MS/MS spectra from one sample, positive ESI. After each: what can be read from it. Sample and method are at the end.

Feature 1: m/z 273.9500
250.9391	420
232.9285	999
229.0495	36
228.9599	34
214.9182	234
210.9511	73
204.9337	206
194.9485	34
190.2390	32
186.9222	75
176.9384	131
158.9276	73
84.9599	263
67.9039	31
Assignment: Reads as inorganic or metal-containing ion. (p = 0.80). Eluted at 77 s.

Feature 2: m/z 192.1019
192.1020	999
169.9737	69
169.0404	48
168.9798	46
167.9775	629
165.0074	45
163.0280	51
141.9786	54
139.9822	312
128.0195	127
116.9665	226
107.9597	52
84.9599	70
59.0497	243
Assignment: Ion formula probably C11H14NO2+. Eluted at 79 s.

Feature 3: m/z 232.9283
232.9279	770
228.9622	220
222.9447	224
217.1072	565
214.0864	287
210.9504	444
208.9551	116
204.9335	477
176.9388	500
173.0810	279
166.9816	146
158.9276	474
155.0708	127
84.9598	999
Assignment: Reads as inorganic or metal-containing ion. (p = 0.80). Eluted at 79 s.

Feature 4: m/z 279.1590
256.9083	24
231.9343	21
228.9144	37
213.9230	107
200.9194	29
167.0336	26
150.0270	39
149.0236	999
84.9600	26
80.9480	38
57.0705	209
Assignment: Ion C16H23O4+, likely [M+H]+ of C16H22O4; structure open. Likely class: Benzene and substituted derivatives. (p = 0.98). Eluted at 78 s.
Assigned peaks: 57.0705 C4H9+; 149.0236 C8H5O3+ (loss of C8H18O)
Possible structures for C16H22O4 [M+H]+ (probability): Dibutyl phthalate, CCCCOC(=O)c1ccccc1C(=O)OCCCC 30%; Diisobutyl phthalate, CC(C)COC(=O)c1ccccc1C(=O)OCC(C)C 6%; not listed 64%

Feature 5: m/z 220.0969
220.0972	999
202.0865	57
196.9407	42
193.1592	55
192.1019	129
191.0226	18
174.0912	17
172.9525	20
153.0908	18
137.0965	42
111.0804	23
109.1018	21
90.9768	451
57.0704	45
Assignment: Ion formula probably C12H14NO3+. Eluted at 77 s.

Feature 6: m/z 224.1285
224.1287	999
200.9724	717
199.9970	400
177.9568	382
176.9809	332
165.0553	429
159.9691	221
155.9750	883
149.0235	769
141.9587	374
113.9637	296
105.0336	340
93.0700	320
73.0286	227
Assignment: Ion formula probably C12H18NO3+. Much of the strong signal is not assigned to this ion. Eluted at 83 s.

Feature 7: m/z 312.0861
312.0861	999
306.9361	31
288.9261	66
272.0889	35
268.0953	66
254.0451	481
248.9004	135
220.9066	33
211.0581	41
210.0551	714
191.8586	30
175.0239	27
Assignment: Unknown. Eluted at 85 s.

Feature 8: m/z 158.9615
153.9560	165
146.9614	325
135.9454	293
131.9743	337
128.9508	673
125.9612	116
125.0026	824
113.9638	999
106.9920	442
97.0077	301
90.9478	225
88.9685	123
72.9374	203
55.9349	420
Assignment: Reads as inorganic or metal-containing ion. (p = 0.80). Eluted at 77 s.

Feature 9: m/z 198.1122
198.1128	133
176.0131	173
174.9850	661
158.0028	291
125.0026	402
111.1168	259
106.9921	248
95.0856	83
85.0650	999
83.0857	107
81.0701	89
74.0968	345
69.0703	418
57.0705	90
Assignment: Ion C10H16NO3+, likely [M+H]+ of C10H15NO3; structure open. (p = 0.71). Eluted at 72 s.
Assigned peaks: 57.0705 C4H9+ (loss of C6H7NO3); 69.0703 C5H9+ (loss of C5H7NO3); 74.0968 C4H12N+ (loss of C6H4O3); 81.0701 C6H9+ (loss of C4H7NO3); 83.0857 C6H11+ (loss of C4H5NO3); 85.0650 C5H9O+ (loss of C5H7NO2); 95.0856 C7H11+ (loss of C3H5NO3); 111.1168 C8H15+ (loss of C2HNO3); 198.1128 precursor

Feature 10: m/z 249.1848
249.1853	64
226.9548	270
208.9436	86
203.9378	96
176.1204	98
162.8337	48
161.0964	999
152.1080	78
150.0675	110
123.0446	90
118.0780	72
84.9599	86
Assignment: Ion formula probably C16H25O2+. This scan alone may not settle the call. (p = 0.83). Eluted at 80 s.
Assigned peaks: 123.0446 C7H7O2+ (loss of C9H18); 161.0964 C11H13O+ (loss of C5H12O); 249.1853 precursor
Possible structures for C16H24O2 [M+H]+ (probability): Octyl phenylacetate, CCCCCCCCOC(=O)Cc1ccccc1 7%; 2-methyl-5-non-5-enylbenzene-1,3-diol, CCCC=CCCCCc1cc(O)c(C)c(O)c1 4%; 2,5-bis(3-methylbutyl)cyclohexa-2,5-diene-1,4-dione, CC(C)CCC1=CC(=O)C(CCC(C)C)=CC1=O 3%; not listed 86%

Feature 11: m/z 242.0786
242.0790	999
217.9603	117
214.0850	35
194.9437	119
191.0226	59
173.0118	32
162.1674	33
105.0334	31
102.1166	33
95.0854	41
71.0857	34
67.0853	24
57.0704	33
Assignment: Ion formula probably C12H13NNaO3+. Another ion of the same compound would help confirm this. Eluted at 78 s.

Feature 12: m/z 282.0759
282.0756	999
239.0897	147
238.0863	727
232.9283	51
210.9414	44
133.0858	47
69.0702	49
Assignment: Ion C16H12NO4+, likely [M+H]+ of C16H11NO4; structure open. (p = 0.80). Eluted at 75 s.
Assigned peaks: 238.0863 C15H12NO2+ (loss of CO2); 282.0756 precursor

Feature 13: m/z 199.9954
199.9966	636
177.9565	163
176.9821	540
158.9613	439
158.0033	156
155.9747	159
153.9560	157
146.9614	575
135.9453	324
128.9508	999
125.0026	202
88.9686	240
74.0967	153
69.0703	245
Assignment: Reads as inorganic or metal-containing ion. (p = 0.80). Eluted at 74 s.

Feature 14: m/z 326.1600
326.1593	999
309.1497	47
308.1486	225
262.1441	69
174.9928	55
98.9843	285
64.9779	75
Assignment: Ion formula probably C16H24NO6+. Eluted at 77 s.

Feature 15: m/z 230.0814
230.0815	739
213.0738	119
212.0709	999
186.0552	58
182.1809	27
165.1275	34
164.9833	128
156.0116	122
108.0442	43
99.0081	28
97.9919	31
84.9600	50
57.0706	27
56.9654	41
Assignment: Ion formula probably C13H12NO3+. (p = 0.74). Eluted at 82 s.
Assigned peaks: 108.0442 C6H6NO+ (loss of C7H6O2); 186.0552 C11H8NO2+ (loss of C2H4O); 212.0709 C13H10NO2+ (loss of H2O); 230.0815 precursor

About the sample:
Mass spectrometer: Q Exactive
Run details: material: sulfa drug standard mix (sulfamethazine, sulfamethizole, sulfachloropyridazine, amitriptyline, coumarin 314); run type: standard
Project: ONR RatStudy
